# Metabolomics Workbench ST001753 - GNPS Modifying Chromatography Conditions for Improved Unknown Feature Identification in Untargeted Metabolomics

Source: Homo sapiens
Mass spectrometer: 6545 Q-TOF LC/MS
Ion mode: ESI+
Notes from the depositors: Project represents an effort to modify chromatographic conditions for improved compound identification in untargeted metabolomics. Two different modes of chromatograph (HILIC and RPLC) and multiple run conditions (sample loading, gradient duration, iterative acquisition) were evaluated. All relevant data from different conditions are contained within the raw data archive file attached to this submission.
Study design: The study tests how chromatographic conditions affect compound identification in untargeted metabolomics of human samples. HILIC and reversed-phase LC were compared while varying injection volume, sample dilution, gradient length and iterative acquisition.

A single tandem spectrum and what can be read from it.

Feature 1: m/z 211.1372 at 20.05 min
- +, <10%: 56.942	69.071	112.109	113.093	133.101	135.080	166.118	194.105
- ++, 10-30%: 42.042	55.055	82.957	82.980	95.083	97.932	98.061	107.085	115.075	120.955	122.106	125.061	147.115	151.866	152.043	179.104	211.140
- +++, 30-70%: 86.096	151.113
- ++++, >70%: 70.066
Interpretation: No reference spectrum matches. No confident formula.
